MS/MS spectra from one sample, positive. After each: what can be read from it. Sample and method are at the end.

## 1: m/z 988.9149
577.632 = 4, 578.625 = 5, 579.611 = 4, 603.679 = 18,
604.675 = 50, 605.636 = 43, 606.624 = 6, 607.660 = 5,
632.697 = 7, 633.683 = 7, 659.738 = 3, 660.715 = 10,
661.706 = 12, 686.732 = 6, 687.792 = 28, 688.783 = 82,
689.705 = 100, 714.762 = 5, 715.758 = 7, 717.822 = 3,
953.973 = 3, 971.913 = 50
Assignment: Tentative composition C63H120NO6+. What was isolated is the M+2 isotope of that ion. Estimated probability 0.67. It comes off at 73.1 min.

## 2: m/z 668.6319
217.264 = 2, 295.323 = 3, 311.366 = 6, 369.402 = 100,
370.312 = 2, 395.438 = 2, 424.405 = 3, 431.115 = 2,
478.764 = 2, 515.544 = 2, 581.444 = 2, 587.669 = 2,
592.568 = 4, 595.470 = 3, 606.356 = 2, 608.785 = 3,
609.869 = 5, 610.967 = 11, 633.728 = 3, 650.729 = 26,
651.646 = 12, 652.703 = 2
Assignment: Ion formula C45H82NO2+; adduct and structure open. This scan alone may not settle the call. Some main peaks are unassigned, so the spectrum may be mixed. It comes off at 73.2 min.

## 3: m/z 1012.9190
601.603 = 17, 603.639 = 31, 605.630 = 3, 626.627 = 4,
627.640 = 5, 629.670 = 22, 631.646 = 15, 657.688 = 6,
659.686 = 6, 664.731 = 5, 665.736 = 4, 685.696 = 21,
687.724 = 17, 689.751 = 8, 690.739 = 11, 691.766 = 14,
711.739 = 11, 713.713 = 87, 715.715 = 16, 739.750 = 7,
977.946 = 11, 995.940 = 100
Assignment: Ion formula C65H122NO6+; adduct and structure open. This scan alone may not settle the call. It comes off at 73.2 min.

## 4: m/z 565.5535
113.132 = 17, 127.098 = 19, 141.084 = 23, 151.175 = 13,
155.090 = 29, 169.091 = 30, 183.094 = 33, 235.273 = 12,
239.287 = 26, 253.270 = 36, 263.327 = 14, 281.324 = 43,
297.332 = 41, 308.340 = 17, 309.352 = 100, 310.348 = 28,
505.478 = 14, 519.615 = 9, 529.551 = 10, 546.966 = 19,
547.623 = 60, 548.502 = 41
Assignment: By mass alone: 127.098 C5H11N4+, 113.132 C8H17+. Formula: undetermined. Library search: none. It comes off at 73.3 min.

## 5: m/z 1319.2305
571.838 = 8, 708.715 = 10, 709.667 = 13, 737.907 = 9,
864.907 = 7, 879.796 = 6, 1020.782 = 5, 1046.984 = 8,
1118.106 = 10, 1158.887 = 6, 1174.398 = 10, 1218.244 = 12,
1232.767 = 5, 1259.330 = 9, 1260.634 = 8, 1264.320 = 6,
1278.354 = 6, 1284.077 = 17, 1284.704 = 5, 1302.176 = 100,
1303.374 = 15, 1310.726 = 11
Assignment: Tentative composition C90H160NO4+. Another ion of the same compound would help confirm this. Some main peaks are unassigned, so the spectrum may be mixed. It comes off at 73.3 min.

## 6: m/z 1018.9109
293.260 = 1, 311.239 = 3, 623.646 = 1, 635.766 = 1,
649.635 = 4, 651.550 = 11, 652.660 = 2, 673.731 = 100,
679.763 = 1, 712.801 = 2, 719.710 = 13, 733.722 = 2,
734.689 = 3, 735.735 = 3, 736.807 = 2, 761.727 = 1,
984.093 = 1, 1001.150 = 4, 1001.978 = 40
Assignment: Tentative composition C67H120NO5+. This scan alone may not settle the call. It comes off at 73.3 min.

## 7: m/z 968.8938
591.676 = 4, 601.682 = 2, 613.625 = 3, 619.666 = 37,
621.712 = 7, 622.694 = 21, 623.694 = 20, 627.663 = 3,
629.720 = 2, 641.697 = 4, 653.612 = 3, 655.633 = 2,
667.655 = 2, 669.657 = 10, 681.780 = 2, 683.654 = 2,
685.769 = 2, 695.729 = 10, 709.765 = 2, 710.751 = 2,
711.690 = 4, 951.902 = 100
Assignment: Tentative composition C63H118NO5+. This scan alone may not settle the call. Estimated probability 0.72. It comes off at 73.4 min.
Assigned peaks: 641.697 C46H89+; 669.657 C46H85O2+; 695.729 C46H95O3+; 951.902 C63H117NO4+•

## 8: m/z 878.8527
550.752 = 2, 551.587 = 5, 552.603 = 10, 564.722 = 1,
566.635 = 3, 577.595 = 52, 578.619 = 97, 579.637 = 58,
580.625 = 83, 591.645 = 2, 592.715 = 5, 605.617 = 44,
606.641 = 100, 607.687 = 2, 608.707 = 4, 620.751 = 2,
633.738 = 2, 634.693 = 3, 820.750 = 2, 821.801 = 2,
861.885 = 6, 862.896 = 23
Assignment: Tentative composition C56H112NO5+. This scan alone may not settle the call. It comes off at 73.4 min.

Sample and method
Organism: Homo sapiens
Instrument: LTQ Orbitrap Velos
Preparation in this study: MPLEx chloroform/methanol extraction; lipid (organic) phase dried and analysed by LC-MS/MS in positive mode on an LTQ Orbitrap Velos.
Sample metadata: treatment: mock infection; time: 0 hours; material: Calu-3 2B4 cells; method: lipidomics, positive mode
Dataset: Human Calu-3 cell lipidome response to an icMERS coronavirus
